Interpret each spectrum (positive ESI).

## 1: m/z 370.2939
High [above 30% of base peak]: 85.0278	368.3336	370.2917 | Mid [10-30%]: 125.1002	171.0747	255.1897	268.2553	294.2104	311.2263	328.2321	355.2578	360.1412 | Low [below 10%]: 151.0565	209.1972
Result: Ion formula probably C21H40NO4+. Elutes at 6.6 min.

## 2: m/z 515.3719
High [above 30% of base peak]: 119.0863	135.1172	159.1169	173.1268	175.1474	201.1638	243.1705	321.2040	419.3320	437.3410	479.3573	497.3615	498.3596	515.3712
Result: Composition C32H51O5+; not identified further. Elutes at 6.6 min.

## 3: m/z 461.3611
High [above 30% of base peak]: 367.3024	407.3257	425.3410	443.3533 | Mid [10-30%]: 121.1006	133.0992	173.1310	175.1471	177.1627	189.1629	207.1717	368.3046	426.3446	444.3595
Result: Ion C29H49O4+, likely [M+H]+ of C29H48O4; structure open. Elutes at 6.6 min.

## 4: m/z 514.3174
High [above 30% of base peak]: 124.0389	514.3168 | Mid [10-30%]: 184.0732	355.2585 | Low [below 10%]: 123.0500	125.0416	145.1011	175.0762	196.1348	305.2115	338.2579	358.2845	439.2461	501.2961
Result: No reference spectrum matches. No confident formula. Fragments with one fitting formula: 145.1011 C11H13+, 124.0389 C6H6NO2+. Elutes at 6.7 min.

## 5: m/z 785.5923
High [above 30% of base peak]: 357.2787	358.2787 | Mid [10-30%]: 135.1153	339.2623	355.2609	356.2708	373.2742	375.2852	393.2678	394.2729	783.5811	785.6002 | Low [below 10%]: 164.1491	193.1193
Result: Composition C48H81O8+; not identified further. Elutes at 6.8 min.

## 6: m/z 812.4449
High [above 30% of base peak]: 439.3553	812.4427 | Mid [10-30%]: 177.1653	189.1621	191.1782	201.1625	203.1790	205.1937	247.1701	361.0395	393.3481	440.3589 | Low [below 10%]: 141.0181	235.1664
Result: [M+NH4]+ of C41H62O15; a weak lead is Betavulgaroside IV, CC1(C)CCC2(C(=O)O)CCC3(C)C(=CCC4C5(C)CCC(OC6OC(C(=O)O)C(O)C(OC(OCC(=O)O)C(O)C(=O)O)C6O)C(C)(C)C5CCC43C)C2C1 or something close to it. Elutes at 6.8 min.
Possible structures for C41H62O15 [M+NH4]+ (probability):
  Betavulgaroside IV, CC1(C)CCC2(C(=O)O)CCC3(C)C(=CCC4C5(C)CCC(OC6OC(C(=O)O)C(O)C(OC(OCC(=O)O)C(O)C(=O)O)C6O)C(C)(C)C5CCC43C)C2C1 (0.43)
  CC1C(OC2OC(C(=O)O)C(O)C(O)C2OC2OC(C(=O)O)C(O)C(O)C2O)CCC2(C)C1CCC1(C)C2CC=C2C3CC(C)(C(=O)O)CCC3(C)CCC21C (0.07)
  none of these (0.50)
Annotated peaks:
  141.0181 C6H5O4+
  189.1621 C14H21+
  191.1782 C14H23+
  201.1625 C15H21+
  203.1790 C15H23+
  205.1937 C15H25+
  361.0395 C13H13O12+
  439.3553 C30H47O2+
  812.4427 C41H66NO15+ precursor

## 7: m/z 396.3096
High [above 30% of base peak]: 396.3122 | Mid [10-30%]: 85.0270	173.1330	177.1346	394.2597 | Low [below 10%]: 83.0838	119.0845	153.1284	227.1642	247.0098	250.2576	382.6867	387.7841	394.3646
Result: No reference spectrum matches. No confident formula. Fragments with one fitting formula: 119.0845 C9H11+. Elutes at 6.9 min.

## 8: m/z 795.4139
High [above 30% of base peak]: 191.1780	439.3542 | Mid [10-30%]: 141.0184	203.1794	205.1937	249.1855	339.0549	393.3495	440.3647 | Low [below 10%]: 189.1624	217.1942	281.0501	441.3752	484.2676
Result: Ion C41H63O15+, likely [M+H]+ of C41H62O15; structure open. Elutes at 6.9 min.
Possible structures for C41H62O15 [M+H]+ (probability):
  Betavulgaroside IV, CC1(C)CCC2(C(=O)O)CCC3(C)C(=CCC4C5(C)CCC(OC6OC(C(=O)O)C(O)C(OC(OCC(=O)O)C(O)C(=O)O)C6O)C(C)(C)C5CCC43C)C2C1 (0.38)
  none of these (0.62)
Annotated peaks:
  141.0184 C6H5O4+
  189.1624 C14H21+
  191.1780 C14H23+
  203.1794 C15H23+
  205.1937 C15H25+
  217.1942 C16H25+
  281.0501 C9H13O10+
  339.0549 C11H15O12+
  393.3495 C29H45+
  439.3542 C30H47O2+
  440.3647 C30H48O2+•

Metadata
Organism: Mus musculus
MS platform: maXis
Sample: health: autism spectrum disorder model
Study: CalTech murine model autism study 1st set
